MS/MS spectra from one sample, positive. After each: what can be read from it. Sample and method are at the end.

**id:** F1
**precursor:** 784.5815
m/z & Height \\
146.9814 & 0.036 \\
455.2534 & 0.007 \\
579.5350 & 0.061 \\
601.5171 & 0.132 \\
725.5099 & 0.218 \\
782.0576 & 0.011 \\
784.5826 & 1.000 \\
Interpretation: Ion formula probably C42H84NNaO8P+. Class: Glycerophospholipids. Confidence 0.63. It comes off at 7.3 min.
Peak assignments: 146.9814: C2H5NaO4P+ | 725.5099: C39H75NaO8P+ loss of C3H9N | 784.5826: precursor

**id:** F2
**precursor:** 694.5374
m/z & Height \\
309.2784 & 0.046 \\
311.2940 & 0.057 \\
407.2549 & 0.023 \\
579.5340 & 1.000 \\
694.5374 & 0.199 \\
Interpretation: Ion formula probably C37H77NO8P+. It comes off at 7.4 min.

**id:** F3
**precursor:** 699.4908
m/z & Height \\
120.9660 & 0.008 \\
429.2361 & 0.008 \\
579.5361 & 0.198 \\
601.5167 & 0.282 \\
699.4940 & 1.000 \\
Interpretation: C37H73NaO8P+; most likely C37H73O8P as [M+Na]+. No structure assigned. Class: Glycerophospholipids. Confidence 0.80. It comes off at 7.6 min.
Peak assignments: 601.5167: C37H70NaO4+ loss of H3PO4 | 699.4940: precursor

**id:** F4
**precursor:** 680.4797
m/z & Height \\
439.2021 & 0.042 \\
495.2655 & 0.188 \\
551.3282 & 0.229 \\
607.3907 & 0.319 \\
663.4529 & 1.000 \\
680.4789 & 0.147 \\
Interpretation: Likely Tris(2,4-di-tert-butylphenyl)phosphate, CC(C)(C)c1ccc(OP(=O)(Oc2ccc(C(C)(C)C)cc2C(C)(C)C)Oc2ccc(C(C)(C)C)cc2C(C)(C)C)c(C(C)(C)C)c1 (C42H63O4P, [M+NH4]+). Confidence 0.73. It comes off at 7.6 min.
Chance of each structure for C42H63O4P [M+NH4]+: Tris(2,4-di-tert-butylphenyl)phosphate, CC(C)(C)c1ccc(OP(=O)(Oc2ccc(C(C)(C)C)cc2C(C)(C)C)Oc2ccc(C(C)(C)C)cc2C(C)(C)C)c(C(C)(C)C)c1: 0.73 | tris(3,5-ditert-butylphenyl) phosphate, CC(C)(C)c1cc(OP(=O)(Oc2cc(C(C)(C)C)cc(C(C)(C)C)c2)Oc2cc(C(C)(C)C)cc(C(C)(C)C)c2)cc(C(C)(C)C)c1: 0.04 | none of these: 0.23
Peak assignments: 439.2021: C26H32O4P+ | 495.2655: C30H40O4P+ | 551.3282: C34H48O4P+ | 607.3907: C38H56O4P+ loss of C4H11N | 663.4529: C42H64O4P+ loss of NH3 | 680.4789: precursor

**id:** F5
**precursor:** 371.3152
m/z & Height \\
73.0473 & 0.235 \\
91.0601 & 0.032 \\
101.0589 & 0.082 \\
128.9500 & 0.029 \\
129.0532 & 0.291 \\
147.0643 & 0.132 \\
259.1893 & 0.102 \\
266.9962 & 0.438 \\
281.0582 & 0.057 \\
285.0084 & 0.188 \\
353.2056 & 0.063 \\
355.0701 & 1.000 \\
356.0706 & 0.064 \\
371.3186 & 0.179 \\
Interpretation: The ion is C22H43O4+. It comes off at 7.7 min.

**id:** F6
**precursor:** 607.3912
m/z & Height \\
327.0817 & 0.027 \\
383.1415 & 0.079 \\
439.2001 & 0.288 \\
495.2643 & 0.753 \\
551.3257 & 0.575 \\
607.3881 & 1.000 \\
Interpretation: C38H56O4P+; most likely C38H55O4P as [M+H]+. No structure assigned. Class: Organic phosphoric acids and derivatives. Confidence 0.87. It comes off at 7.7 min.
Chance of each structure for C38H55O4P [M+H]+: CC(C)(C)c1ccc(OP(=O)(Oc2ccc(C(C)(C)C)cc2C(C)(C)C)Oc2ccc(C(C)(C)C)cc2C(C)(C)C)cc1 (in silico): 0.16 | (2-tert-butylphenyl) bis(2,4-ditert-butylphenyl) phosphate, CC(C)(C)c1ccc(OP(=O)(Oc2ccccc2C(C)(C)C)Oc2ccc(C(C)(C)C)cc2C(C)(C)C)c(C(C)(C)C)c1: 0.04 | none of these: 0.80
Peak assignments: 383.1415: C22H24O4P+ | 439.2001: C26H32O4P+ | 495.2643: C30H40O4P+ | 551.3257: C34H48O4P+ loss of C4H8 | 607.3881: precursor

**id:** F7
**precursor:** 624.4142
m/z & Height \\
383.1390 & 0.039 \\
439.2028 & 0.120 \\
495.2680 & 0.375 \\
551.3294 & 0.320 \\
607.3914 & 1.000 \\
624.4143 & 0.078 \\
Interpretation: Ion formula probably C38H59NO4P+. Confidence 0.64. It comes off at 7.7 min.
Chance of each structure for C38H55O4P [M+NH4]+: CC(C)(C)c1ccc(OP(=O)(Oc2ccc(C(C)(C)C)cc2C(C)(C)C)Oc2ccc(C(C)(C)C)cc2C(C)(C)C)cc1 (in silico): 0.15 | none of these: 0.85
Peak assignments: 439.2028: C26H32O4P+ | 551.3294: C34H48O4P+ loss of C4H11N | 607.3914: C38H56O4P+ loss of NH3 | 624.4143: precursor

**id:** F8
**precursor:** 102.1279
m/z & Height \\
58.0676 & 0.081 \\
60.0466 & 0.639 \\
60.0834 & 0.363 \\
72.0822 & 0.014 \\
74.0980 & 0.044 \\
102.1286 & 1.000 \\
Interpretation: Ion formula probably C6H16N+. It comes off at 7.7 min.

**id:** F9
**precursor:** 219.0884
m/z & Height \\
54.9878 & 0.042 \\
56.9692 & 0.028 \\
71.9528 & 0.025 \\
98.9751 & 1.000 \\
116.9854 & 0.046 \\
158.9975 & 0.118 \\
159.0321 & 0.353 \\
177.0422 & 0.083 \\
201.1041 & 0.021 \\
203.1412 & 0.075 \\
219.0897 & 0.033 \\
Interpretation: Likely metal adduct ion. Confidence 0.71. It comes off at 7.8 min.

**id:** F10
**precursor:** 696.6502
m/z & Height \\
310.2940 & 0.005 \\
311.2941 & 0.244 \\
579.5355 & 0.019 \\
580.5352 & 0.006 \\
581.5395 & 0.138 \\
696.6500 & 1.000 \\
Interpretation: Tentatively 2-hydroxyethyl-methyl-bis(2-octadecanoyloxyethyl)azanium, CCCCCCCCCCCCCCCCCC(=O)OCC[N+](C)(CCO)CCOC(=O)CCCCCCCCCCCCCCCCC or a related isomer (C43H86NO5, [M]+). Confidence 0.51. It comes off at 7.9 min.
Chance of each structure: 2-hydroxyethyl-methyl-bis(2-octadecanoyloxyethyl)azanium, CCCCCCCCCCCCCCCCCC(=O)OCC[N+](C)(CCO)CCOC(=O)CCCCCCCCCCCCCCCCC as [M]+: 0.41 | CCCCCCCCCCCCCCCCCC(=O)OCCN(CCCO)CCOC(=O)CCCCCCCCCCCCCCCCC as [M+H]+: 0.07 | none of these: 0.52
Peak assignments: 311.2941: C20H39O2+ | 696.6500: precursor

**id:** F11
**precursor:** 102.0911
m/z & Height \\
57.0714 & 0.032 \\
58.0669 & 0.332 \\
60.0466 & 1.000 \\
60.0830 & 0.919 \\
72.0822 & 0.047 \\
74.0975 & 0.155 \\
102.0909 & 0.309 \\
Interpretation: Ion formula probably C5H12NO+. It comes off at 8.2 min.

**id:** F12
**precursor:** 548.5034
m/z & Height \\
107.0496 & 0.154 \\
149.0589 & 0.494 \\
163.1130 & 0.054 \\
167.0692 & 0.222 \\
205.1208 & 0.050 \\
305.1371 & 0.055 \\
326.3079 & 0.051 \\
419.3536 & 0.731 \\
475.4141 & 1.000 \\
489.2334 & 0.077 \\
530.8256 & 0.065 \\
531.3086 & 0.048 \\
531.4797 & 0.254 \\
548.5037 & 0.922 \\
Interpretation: [M+NH4]+ of C35H62O3; probably Irganox 1076, CCCCCCCCCCCCCCCCCCOC(=O)CCc1cc(C(C)(C)C)c(O)c(C(C)(C)C)c1 or a near isomer. Class: Fatty Acyls. Confidence 0.76. It comes off at 8.2 min.
Chance of each structure for C35H62O3 [M+NH4]+: Irganox 1076, CCCCCCCCCCCCCCCCCCOC(=O)CCc1cc(C(C)(C)C)c(O)c(C(C)(C)C)c1: 0.76 | octadecyl 3-(2,3-ditert-butyl-4-hydroxyphenyl)propanoate, CCCCCCCCCCCCCCCCCCOC(=O)CCc1ccc(O)c(C(C)(C)C)c1C(C)(C)C: 0.03 | none of these: 0.21
Peak assignments: 107.0496: C7H7O+ | 149.0589: C9H9O2+ | 167.0692: C9H11O3+ | 205.1208: C13H17O2+ | 419.3536: C27H47O3+ | 475.4141: C31H55O3+ loss of C4H11N | 548.5037: precursor

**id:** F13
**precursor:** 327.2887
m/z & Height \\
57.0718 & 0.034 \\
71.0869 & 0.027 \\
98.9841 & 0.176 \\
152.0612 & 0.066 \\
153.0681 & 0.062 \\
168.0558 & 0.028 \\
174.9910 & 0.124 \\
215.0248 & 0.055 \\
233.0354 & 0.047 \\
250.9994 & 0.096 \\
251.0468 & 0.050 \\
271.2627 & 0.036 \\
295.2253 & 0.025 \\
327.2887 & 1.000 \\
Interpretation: Ion formula probably C20H39O3+. The call may need more than this one scan. It comes off at 8.4 min.

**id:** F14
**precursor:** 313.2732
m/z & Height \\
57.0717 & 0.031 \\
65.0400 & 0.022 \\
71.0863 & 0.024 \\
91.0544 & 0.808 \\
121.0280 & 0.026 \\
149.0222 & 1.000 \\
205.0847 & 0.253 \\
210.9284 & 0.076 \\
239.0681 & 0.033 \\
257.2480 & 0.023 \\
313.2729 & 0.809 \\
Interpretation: The ion is C19H37O3+. A better scan would help confirm this. It comes off at 8.5 min.

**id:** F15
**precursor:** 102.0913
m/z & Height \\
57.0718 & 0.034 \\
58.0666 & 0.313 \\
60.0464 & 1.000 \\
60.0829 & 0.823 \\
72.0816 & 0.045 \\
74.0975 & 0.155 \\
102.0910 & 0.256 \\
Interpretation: Ion formula probably C5H12NO+. It comes off at 8.6 min.

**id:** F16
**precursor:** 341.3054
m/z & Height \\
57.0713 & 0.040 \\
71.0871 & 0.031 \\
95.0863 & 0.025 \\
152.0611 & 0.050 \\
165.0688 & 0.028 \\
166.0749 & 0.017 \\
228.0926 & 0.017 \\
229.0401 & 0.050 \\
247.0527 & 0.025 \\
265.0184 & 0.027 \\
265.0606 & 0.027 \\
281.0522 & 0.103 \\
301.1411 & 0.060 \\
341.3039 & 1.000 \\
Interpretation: The ion is C21H41O3+. It comes off at 8.9 min.

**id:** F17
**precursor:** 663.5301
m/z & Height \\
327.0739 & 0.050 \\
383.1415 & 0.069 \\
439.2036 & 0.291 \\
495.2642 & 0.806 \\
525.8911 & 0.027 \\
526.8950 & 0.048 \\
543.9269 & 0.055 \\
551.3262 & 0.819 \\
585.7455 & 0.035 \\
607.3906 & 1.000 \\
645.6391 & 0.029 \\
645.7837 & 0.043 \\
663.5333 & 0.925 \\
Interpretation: Ion formula probably C39H76KO5+. This ion alone may not settle the call. It comes off at 8.9 min.

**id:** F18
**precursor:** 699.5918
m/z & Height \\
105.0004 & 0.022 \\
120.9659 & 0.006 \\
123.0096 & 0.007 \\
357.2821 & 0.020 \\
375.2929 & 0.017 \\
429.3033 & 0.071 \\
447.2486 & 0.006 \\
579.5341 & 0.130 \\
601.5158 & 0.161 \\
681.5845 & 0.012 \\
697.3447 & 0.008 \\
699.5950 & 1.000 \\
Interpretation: Likely inorganic or metal-containing ion. Confidence 0.80. It comes off at 9.1 min.

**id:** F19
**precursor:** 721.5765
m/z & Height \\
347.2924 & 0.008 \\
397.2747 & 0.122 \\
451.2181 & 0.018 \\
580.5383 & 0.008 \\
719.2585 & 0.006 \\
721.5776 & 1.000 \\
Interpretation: Ranked ion formulas (unconfirmed): C47H77O5+, score 0.14. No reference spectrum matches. It comes off at 9.1 min.

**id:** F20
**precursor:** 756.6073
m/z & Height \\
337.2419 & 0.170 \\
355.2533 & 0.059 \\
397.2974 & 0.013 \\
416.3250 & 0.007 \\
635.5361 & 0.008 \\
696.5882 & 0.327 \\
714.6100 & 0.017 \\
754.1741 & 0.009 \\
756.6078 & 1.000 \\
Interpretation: Ion formula probably C47H82NO6+. A better scan would help confirm this. Confidence 0.55. It comes off at 9.3 min.
Peak assignments: 696.5882: C45H78NO4+ loss of C2H4O2 | 756.6078: precursor

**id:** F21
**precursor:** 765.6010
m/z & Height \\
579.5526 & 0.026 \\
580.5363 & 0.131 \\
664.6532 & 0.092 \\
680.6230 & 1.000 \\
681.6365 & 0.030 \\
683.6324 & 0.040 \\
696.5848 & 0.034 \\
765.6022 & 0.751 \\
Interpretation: Ion formula probably C47H82NaO6+. This ion alone may not settle the call. It comes off at 9.3 min.

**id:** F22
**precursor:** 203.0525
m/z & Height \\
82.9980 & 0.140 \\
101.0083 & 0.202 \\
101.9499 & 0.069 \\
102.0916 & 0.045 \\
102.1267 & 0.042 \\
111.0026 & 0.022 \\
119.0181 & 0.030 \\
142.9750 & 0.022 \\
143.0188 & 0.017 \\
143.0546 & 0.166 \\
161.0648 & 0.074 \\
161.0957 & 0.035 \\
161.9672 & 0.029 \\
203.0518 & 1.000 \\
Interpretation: Formula: undetermined. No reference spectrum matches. It comes off at 9.4 min.

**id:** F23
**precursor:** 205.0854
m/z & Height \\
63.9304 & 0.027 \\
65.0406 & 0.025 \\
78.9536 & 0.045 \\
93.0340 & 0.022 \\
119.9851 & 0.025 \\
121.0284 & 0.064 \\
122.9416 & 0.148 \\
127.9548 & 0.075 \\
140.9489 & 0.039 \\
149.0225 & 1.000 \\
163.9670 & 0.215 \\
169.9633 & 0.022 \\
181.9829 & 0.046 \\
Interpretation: [M+H-H2O]+ of C12H14O4; probably Monobutyl phthalate, CCCCOC(=O)c1ccccc1C(=O)O or a near isomer. Class: Benzene and substituted derivatives. Confidence 0.82. It comes off at 9.5 min.
Chance of each structure for C12H14O4 [M+H-H2O]+: Monobutyl phthalate, CCCCOC(=O)c1ccccc1C(=O)O: 0.39 | none of these: 0.61
Peak assignments: 121.0284: C7H5O2+ loss of C5H8O | 149.0225: C8H5O3+ loss of C4H8

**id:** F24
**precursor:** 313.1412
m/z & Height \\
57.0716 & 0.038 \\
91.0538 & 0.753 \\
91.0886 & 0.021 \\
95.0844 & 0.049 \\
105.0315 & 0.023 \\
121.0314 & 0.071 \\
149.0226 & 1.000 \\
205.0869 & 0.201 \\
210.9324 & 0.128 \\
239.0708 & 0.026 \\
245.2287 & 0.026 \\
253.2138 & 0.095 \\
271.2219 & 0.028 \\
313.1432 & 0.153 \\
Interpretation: Tentatively Benzyl butyl phthalate, CCCCOC(=O)c1ccccc1C(=O)OCc1ccccc1 or a related isomer (C19H20O4, [M+H]+). A better scan would help confirm this. Confidence 0.66. It comes off at 9.5 min.
Chance of each structure for C19H20O4 [M+H]+: Benzyl butyl phthalate, CCCCOC(=O)c1ccccc1C(=O)OCc1ccccc1: 0.66 | none of these: 0.34
Peak assignments: 91.0538: C7H7+ | 95.0844: C7H11+ | 149.0226: C8H5O3+ | 313.1432: precursor

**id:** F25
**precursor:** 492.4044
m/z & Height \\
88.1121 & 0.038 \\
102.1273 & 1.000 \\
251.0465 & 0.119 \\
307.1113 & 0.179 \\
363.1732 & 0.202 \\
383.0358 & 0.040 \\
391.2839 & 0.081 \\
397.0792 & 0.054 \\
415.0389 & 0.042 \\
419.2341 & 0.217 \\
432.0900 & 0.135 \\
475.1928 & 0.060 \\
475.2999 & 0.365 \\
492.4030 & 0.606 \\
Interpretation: Ion formula probably C30H54NO4+. The call may need more than this one scan. It comes off at 9.5 min.

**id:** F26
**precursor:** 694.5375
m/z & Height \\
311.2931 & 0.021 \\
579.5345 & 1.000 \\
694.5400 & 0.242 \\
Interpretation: Ion formula probably C37H77NO8P+. It comes off at 9.5 min.

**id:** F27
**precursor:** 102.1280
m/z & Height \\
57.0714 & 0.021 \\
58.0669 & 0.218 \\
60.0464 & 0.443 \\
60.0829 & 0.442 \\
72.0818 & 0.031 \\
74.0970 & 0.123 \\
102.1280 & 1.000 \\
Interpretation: Ion formula probably C6H16N+. It comes off at 9.7 min.

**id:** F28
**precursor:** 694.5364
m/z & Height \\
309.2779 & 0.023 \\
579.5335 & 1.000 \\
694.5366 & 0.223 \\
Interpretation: Ion formula probably C37H77NO8P+. It comes off at 9.9 min.

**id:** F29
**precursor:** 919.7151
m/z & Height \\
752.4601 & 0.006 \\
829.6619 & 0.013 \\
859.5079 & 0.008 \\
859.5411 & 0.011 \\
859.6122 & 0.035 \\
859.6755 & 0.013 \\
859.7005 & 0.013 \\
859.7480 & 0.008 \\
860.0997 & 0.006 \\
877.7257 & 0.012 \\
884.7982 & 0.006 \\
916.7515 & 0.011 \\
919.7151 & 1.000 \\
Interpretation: Ion formula probably C57H100KO6+. This ion alone may not settle the call. It comes off at 10.3 min.

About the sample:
This injection: method: QTOF positive mode; run type: standard; material: lipid standards
Study: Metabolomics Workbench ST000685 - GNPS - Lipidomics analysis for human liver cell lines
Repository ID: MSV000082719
